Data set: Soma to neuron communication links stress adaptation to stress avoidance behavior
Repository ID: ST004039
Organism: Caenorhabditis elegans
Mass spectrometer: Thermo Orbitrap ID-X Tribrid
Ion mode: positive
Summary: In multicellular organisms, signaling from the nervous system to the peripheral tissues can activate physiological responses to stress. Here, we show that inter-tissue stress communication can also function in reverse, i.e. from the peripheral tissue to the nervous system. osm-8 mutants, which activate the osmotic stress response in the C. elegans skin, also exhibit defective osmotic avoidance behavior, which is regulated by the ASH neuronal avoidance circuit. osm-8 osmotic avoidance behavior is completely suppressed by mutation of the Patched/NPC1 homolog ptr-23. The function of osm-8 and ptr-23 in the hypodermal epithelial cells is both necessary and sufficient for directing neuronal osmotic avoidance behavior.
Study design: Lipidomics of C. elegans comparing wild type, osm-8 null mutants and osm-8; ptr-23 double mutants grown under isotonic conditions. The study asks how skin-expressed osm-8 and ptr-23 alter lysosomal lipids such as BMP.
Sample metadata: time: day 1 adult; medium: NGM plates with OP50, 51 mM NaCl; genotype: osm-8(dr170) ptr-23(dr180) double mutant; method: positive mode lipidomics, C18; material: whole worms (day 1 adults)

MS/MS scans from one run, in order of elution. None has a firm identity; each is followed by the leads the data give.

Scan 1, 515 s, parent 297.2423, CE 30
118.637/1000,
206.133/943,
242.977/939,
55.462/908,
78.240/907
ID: Ion formula probably C18H33O3+. A better scan would help confirm this. Much of the strong signal is not assigned to this ion. The spectrum may be mixed.

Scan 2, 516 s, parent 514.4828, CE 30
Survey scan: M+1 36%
372.347/1000 "C22H46NO3+",
88.076/336 "C4H10NO+",
311.295/241,
95.021/102,
263.824/102,
113.875/101,
373.346/98,
106.086/98 "C4H12NO2+",
79.916/93,
123.081/93,
56.889/90
ID: Ion formula probably C31H64NO4+. Confidence 0.55.

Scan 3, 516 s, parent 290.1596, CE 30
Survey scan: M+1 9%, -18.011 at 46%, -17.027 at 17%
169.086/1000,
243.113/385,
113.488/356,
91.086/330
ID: The ion is C13H24NO6+. A better scan would help confirm this. Much of the strong signal is not assigned to this ion.

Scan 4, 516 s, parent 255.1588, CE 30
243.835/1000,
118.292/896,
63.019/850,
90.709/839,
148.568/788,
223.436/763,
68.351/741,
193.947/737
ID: Ion formula probably C14H23O4+. A better scan would help confirm this. Much of the strong signal is not assigned to this ion. The spectrum may be mixed.

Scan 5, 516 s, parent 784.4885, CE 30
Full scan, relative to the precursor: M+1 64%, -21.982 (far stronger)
184.073/1000,
186.077/426,
185.077/395,
643.470/302,
164.008/171 "C2H8NNaO4P+",
120.966/131,
187.081/64,
741.438/59,
208.994/53,
405.399/50,
223.101/47,
463.000/46
ID: Ion formula probably C43H72NNaO8P+. Class: Glycerophospholipids. Confidence 0.68.

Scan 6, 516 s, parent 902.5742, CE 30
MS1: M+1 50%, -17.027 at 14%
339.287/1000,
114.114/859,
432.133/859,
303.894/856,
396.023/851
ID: Ion formula probably C47H85NO13P+. A better scan would help confirm this.

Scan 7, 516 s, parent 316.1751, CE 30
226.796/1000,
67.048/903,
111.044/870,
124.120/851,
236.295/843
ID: The ion is C15H26NO6+. A better scan would help confirm this. Much of the strong signal is not assigned to this ion. The spectrum may be mixed.

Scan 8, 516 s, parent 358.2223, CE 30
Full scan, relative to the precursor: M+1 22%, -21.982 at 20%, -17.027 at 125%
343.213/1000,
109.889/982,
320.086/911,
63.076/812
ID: Ion formula probably C18H32NO6+. Another ion of the same compound would help confirm this. Much of the strong signal is not assigned to this ion.

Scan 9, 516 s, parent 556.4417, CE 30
89.060/1000 "C4H9O2+",
133.086/921 "C6H13O3+",
210.629/420,
157.706/416,
87.497/375,
64.047/356,
70.712/345
ID: Ion formula probably C28H62NO9+. Class: Organooxygen compounds. Confidence 0.68.
Ranked candidates for C28H58O9 [M+NH4]+: Octaethylene glycol monododecyl ether, CCCCCCCCCCCCOCCOCCOCCOCCOCCOCCOCCOCCO, p=41% | none of these, p=59%

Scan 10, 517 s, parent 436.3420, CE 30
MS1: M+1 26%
149.022/1000 "C8H5O3+",
167.033/229 "C8H7O4+"
ID: C26H46NO4+; most likely C26H42O4 as [M+NH4]+. No structure assigned. Class: Benzene and substituted derivatives. Confidence 0.97.
Ranked candidates for C26H42O4 [M+NH4]+: Dinonyl phthalate, CCCCCCCCCOC(=O)c1ccccc1C(=O)OCCCCCCCCC, p=10% | bis(2-ethylheptyl) benzene-1,2-dicarboxylate, CCCCCC(CC)COC(=O)c1ccccc1C(=O)OCC(CC)CCCCC, p=5% | Di(2,6-dimethyl-4-heptyl) phthalate, CC(C)CC(CC(C)C)OC(=O)c1ccccc1C(=O)OC(CC(C)C)CC(C)C, p=5% | dinonan-2-yl benzene-1,3-dicarboxylate, CCCCCCCC(C)OC(=O)c1cccc(C(=O)OC(C)CCCCCCC)c1, p=4% | none of these, p=76%

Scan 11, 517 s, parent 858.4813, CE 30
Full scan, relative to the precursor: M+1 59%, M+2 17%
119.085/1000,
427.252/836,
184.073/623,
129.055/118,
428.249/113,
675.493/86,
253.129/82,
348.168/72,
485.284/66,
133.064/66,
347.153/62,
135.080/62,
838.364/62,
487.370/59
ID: Fragments with one fitting formula: 135.080 C9H11O+, 119.085 C9H11+.

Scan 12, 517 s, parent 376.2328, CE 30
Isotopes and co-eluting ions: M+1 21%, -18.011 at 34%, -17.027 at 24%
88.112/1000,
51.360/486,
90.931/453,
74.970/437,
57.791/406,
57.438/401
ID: Ion formula probably C18H34NO7+. A better scan would help confirm this. Much of the strong signal is not assigned to this ion.

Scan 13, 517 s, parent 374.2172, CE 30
88.112/1000 "C5H14N+",
57.046/376,
123.927/323,
58.903/320,
60.081/319 "C3H10N+"
ID: Ion formula probably C18H32NO7+. A better scan would help confirm this. Confidence 0.84. The spectrum may be mixed.

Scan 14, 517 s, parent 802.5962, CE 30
619.470/1000 "C34H68O7P+",
146.982/842,
184.073/480 "C5H15NO4P+",
743.460/292,
86.096/277 "C5H12N+",
597.487/213,
620.471/109,
185.076/32,
463.228/30,
619.339/29,
744.470/29,
95.086/28,
598.497/26,
161.134/24
ID: Tentatively the lipid PC 36:2;O (C44H84NO9P, [M+H]+). This spectrum alone may not be enough to confirm it. Confidence 0.61. The spectrum may be mixed.

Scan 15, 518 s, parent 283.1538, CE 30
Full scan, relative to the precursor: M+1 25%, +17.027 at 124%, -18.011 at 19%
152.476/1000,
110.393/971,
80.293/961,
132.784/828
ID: Ion formula probably C15H23O5+. A better scan would help confirm this. Much of the strong signal is not assigned to this ion.
